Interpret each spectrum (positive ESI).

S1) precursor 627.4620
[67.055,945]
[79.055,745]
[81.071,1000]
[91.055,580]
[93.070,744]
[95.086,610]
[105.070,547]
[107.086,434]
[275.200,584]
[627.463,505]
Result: Ion formula probably C39H63O6+. CE 27.5.
Assigned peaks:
  627.463 = C39H63O6+ precursor
  275.200 = C18H27O2+
  107.086 = C8H11+
  105.070 = C8H9+
  95.086 = C7H11+
  93.070 = C7H9+
  91.055 = C7H7+
  81.071 = C6H9+
  79.055 = C6H7+
  67.055 = C5H7+

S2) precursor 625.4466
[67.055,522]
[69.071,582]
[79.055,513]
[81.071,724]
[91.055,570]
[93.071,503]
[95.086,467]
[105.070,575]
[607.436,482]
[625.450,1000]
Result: Ion formula probably C39H61O6+. CE 27.5.
Assigned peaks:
  625.450 = C39H61O6+ precursor
  607.436 = C39H59O5+ (H2O lost)
  105.070 = C8H9+
  95.086 = C7H11+
  93.071 = C7H9+
  91.055 = C7H7+
  81.071 = C6H9+
  79.055 = C6H7+
  69.071 = C5H9+
  67.055 = C5H7+

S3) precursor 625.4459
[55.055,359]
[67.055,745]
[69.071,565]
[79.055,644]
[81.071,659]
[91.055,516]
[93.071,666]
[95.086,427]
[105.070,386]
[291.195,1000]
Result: Ion formula probably C39H61O6+. CE 27.5.
Assigned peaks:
  291.195 = C18H27O3+
  105.070 = C8H9+
  95.086 = C7H11+
  93.071 = C7H9+
  91.055 = C7H7+
  81.071 = C6H9+
  79.055 = C6H7+
  69.071 = C5H9+
  67.055 = C5H7+
  55.055 = C4H7+

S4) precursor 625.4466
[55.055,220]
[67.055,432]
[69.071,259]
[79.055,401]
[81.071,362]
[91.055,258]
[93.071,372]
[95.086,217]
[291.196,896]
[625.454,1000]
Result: By mass alone: 95.086 C7H11+, 93.071 C7H9+. Formula: undetermined. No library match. CE 27.5.

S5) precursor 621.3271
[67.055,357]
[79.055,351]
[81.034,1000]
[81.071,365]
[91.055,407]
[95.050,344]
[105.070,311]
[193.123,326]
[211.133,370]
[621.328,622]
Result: Ion formula probably C33H49O11+. CE 27.5.
Assigned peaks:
  621.328 = C33H49O11+ precursor
  211.133 = C12H19O3+
  193.123 = C12H17O2+
  105.070 = C8H9+
  95.050 = C6H7O+
  91.055 = C7H7+
  81.071 = C6H9+
  81.034 = C5H5O+
  79.055 = C6H7+
  67.055 = C5H7+

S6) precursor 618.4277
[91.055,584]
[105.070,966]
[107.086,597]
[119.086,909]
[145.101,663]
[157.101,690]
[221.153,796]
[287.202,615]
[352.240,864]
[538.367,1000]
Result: By mass alone: 157.101 C12H13+, 145.101 C11H13+, 119.086 C9H11+, 107.086 C8H11+, 105.070 C8H9+, 91.055 C7H7+. Formula: undetermined. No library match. CE 27.5.

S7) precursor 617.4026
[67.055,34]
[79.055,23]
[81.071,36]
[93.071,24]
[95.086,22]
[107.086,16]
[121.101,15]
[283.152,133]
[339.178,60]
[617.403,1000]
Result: Ion C34H58NaO8+, likely [M+Na]+ of C34H58O8; structure open. CE 27.5.
Assigned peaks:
  617.403 = C34H58NaO8+ precursor
  339.178 = C16H28NaO6+
  283.152 = C13H24NaO5+
  121.101 = C9H13+
  107.086 = C8H11+
  95.086 = C7H11+
  93.071 = C7H9+
  81.071 = C6H9+
  79.055 = C6H7+
  67.055 = C5H7+

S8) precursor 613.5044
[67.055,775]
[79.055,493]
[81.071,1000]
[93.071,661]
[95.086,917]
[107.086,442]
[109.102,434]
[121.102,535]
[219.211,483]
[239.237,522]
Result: Ion formula probably C36H69O7+. CE 27.5.
Assigned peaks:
  239.237 = C16H31O+
  219.211 = C16H27+
  121.102 = C9H13+
  109.102 = C8H13+
  107.086 = C8H11+
  95.086 = C7H11+
  93.071 = C7H9+
  81.071 = C6H9+
  79.055 = C6H7+
  67.055 = C5H7+

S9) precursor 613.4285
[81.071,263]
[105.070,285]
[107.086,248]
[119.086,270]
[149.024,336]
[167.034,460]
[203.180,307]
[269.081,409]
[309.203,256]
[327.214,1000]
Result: By mass alone: 119.086 C9H11+, 105.070 C8H9+. Formula: undetermined. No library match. CE 27.5.

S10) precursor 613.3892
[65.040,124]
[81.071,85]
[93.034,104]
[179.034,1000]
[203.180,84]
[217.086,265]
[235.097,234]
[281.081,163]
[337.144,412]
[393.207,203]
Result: Tentative formulas, best first: C40H53O5+ (83% of fragment height). The first would be C40H52O5 as [M+H]+. Assuming C40H53O5+: fragments: 393.207 C25H29O4+, 337.144 C21H21O4+, 281.081 C17H13O4+, 235.097 C13H15O4+, 217.086 C13H13O3+, 203.180 C15H23+, 179.034 C9H7O4+, 93.034 C6H5O+, 81.071 C6H9+, 65.040 C5H5+. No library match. CE 27.5.

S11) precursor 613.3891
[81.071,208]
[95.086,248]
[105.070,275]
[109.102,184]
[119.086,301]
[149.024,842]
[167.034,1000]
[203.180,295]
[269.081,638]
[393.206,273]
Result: Ion formula probably C40H53O5+. CE 27.5.
Assigned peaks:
  393.206 = C25H29O4+
  269.081 = C16H13O4+
  203.180 = C15H23+
  167.034 = C8H7O4+
  149.024 = C8H5O3+
  119.086 = C9H11+
  109.102 = C8H13+
  105.070 = C8H9+
  95.086 = C7H11+
  81.071 = C6H9+

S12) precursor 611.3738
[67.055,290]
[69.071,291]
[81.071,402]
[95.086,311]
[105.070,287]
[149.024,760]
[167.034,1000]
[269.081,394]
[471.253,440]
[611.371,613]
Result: Tentative formulas, best first: C40H51O5+ (80% of fragment height). The first would be C40H50O5 as [M+H]+. Assuming C40H51O5+: fragments: 471.253 C31H35O4+, 269.081 C16H13O4+, 167.034 C8H7O4+, 149.024 C8H5O3+, 105.070 C8H9+, 95.086 C7H11+, 81.071 C6H9+, 69.071 C5H9+, 67.055 C5H7+. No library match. CE 27.5.

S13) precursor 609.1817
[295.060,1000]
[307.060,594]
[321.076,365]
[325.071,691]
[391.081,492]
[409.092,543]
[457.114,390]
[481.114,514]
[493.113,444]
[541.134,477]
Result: Tentatively COc1c(C2OC(CO)C(O)C(O)C2O)c(O)c2c(=O)cc(-c3ccc(O)cc3)oc2c1C1OC(CO)C(O)C(O)C1O or a related isomer (C28H32O15, [M+H]+). Class: Flavonoids. CE 27.5.
Assigned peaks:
  541.134 = C27H25O12+ (CH8O3 lost)
  493.113 = C26H21O10+
  481.114 = C25H21O10+
  457.114 = C23H21O10+
  325.071 = C18H13O6+
  321.076 = C19H13O5+
  307.060 = C18H11O5+
  295.060 = C17H11O5+

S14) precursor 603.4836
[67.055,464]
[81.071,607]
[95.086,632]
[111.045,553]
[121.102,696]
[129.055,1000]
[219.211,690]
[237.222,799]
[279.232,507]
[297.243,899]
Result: Ion C34H67O8+, likely [M+H]+ of C34H66O8; structure open. Class: Fatty Acyls. CE 27.5.
Assigned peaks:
  297.243 = C18H33O3+
  279.232 = C18H31O2+
  237.222 = C16H29O+
  219.211 = C16H27+
  129.055 = C6H9O3+
  121.102 = C9H13+
  111.045 = C6H7O2+
  95.086 = C7H11+
  81.071 = C6H9+
  67.055 = C5H7+

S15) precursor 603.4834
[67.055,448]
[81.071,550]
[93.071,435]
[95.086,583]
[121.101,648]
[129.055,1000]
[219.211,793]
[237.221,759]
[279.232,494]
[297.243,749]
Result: Ion C34H67O8+, likely [M+H]+ of C34H66O8; structure open. Class: Fatty Acyls. CE 27.5.
Assigned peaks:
  297.243 = C18H33O3+
  279.232 = C18H31O2+
  237.221 = C16H29O+
  219.211 = C16H27+
  129.055 = C6H9O3+
  121.101 = C9H13+
  95.086 = C7H11+
  93.071 = C7H9+
  81.071 = C6H9+
  67.055 = C5H7+

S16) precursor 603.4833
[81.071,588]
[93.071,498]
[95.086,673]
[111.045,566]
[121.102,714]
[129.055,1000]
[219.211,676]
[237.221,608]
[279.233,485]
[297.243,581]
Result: Ion C34H67O8+, likely [M+H]+ of C34H66O8; structure open. Class: Fatty Acyls. CE 27.5.
Assigned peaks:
  297.243 = C18H33O3+
  279.233 = C18H31O2+
  237.221 = C16H29O+
  219.211 = C16H27+
  129.055 = C6H9O3+
  121.102 = C9H13+
  111.045 = C6H7O2+
  95.086 = C7H11+
  93.071 = C7H9+
  81.071 = C6H9+

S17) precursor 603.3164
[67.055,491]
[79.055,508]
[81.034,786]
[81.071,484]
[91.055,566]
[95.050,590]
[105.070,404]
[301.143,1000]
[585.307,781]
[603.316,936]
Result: Ion formula probably C33H47O10+. CE 27.5.
Assigned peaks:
  603.316 = C33H47O10+ precursor
  585.307 = C33H45O9+ (H2O lost)
  301.143 = C18H21O4+
  105.070 = C8H9+
  95.050 = C6H7O+
  91.055 = C7H7+
  81.071 = C6H9+
  81.034 = C5H5O+
  79.055 = C6H7+
  67.055 = C5H7+

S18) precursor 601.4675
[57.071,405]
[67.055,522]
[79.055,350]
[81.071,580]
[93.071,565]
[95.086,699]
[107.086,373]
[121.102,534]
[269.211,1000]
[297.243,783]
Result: Tentative formulas, best first: C34H65O8+ (66% of fragment height). The first would be C34H64O8 as [M+H]+. Assuming C34H65O8+: peaks explained: 297.243 C18H33O3+, 269.211 C16H29O3+, 121.102 C9H13+, 107.086 C8H11+, 95.086 C7H11+, 93.071 C7H9+, 81.071 C6H9+, 79.055 C6H7+, 67.055 C5H7+, 57.071 C4H9+. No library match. CE 27.5.

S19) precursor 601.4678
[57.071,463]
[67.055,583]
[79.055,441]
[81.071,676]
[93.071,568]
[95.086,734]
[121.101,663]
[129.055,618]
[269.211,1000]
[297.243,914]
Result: Tentative formulas, best first: C34H65O8+ (66% of fragment height). The first would be C34H64O8 as [M+H]+. Assuming C34H65O8+: main product ions: 297.243 C18H33O3+, 269.211 C16H29O3+, 129.055 C6H9O3+, 121.101 C9H13+, 95.086 C7H11+, 93.071 C7H9+, 81.071 C6H9+, 79.055 C6H7+, 67.055 C5H7+, 57.071 C4H9+. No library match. CE 27.5.

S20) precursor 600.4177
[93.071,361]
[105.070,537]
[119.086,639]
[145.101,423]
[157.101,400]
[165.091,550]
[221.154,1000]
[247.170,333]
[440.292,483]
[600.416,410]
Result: By mass alone: 165.091 C10H13O2+, 157.101 C12H13+, 145.101 C11H13+, 119.086 C9H11+, 105.070 C8H9+. Tentative formulas, best first: C36H59NO4P+ (100% of fragment height). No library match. CE 27.5.

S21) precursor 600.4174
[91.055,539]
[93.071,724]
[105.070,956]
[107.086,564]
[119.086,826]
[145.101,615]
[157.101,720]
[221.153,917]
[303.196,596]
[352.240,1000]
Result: By mass alone: 157.101 C12H13+, 145.101 C11H13+, 119.086 C9H11+, 107.086 C8H11+, 105.070 C8H9+, 93.071 C7H9+. Formula: undetermined. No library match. CE 27.5.

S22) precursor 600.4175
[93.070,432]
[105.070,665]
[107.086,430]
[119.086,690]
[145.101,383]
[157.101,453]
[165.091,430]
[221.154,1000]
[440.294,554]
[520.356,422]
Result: By mass alone: 165.091 C10H13O2+, 157.101 C12H13+, 145.101 C11H13+, 119.086 C9H11+, 107.086 C8H11+, 105.070 C8H9+, 93.070 C7H9+. Formula: undetermined. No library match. CE 27.5.

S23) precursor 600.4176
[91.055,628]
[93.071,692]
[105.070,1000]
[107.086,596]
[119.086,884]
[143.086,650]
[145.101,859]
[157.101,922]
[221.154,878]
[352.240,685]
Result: By mass alone: 157.101 C12H13+, 145.101 C11H13+, 143.086 C11H11+, 119.086 C9H11+, 107.086 C8H11+, 105.070 C8H9+. Tentative formulas, best first: C36H59NO4P+ (96% of fragment height). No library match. CE 27.5.

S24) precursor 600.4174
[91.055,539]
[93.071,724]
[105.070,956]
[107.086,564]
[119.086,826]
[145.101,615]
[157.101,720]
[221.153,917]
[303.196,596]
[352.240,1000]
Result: By mass alone: 157.101 C12H13+, 145.101 C11H13+, 119.086 C9H11+, 107.086 C8H11+, 105.070 C8H9+, 93.071 C7H9+. Formula: undetermined. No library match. CE 27.5.

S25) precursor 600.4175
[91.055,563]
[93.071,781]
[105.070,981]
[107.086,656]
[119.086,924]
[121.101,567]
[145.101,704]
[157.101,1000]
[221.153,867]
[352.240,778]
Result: By mass alone: 157.101 C12H13+, 145.101 C11H13+, 121.101 C9H13+, 119.086 C9H11+, 107.086 C8H11+, 105.070 C8H9+, 91.055 C7H7+. Formula: undetermined. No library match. CE 27.5.

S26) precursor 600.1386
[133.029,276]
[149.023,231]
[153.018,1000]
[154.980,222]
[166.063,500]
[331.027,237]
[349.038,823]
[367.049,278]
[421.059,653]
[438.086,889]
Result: Precursor loses C6H10O5 to 438.086. Tentative formulas, best first: C25H30NO14S+ (92% of fragment height). Assuming C25H30NO14S+: fragments: 438.086 C19H20NO9S+, 421.059 C19H17O9S+, 367.049 C16H15O8S+, 349.038 C16H13O7S+, 153.018 C7H5O4+, 149.023 C8H5O3+, 133.029 C8H5O2+. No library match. CE 27.5.

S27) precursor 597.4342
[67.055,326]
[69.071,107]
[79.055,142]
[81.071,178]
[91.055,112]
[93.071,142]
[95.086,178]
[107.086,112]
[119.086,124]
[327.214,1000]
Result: By mass alone: 119.086 C9H11+, 107.086 C8H11+, 95.086 C7H11+, 91.055 C7H7+. Formula: undetermined. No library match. CE 27.5.

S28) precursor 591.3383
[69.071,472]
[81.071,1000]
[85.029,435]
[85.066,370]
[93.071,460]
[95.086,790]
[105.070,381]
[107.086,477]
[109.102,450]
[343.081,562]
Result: By mass alone: 109.102 C8H13+, 107.086 C8H11+, 105.070 C8H9+, 95.086 C7H11+. Formula: undetermined. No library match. CE 27.5.

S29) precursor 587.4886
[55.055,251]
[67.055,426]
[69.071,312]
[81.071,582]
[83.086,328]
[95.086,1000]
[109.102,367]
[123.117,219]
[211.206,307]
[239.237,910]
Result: By mass alone: 123.117 C9H15+, 109.102 C8H13+, 95.086 C7H11+. Formula: undetermined. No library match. CE 27.5.

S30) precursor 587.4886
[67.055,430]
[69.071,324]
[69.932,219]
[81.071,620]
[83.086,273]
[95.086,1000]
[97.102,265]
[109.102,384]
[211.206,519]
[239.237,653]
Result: By mass alone: 109.102 C8H13+. Formula: undetermined. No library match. CE 27.5.

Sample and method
Source given for the study: Rhynchosia volubilis
Acquired on: Q Exactive
Dataset: Reference metabolome of Rhynchosia volubilis, several tissues, redundant spectra removed
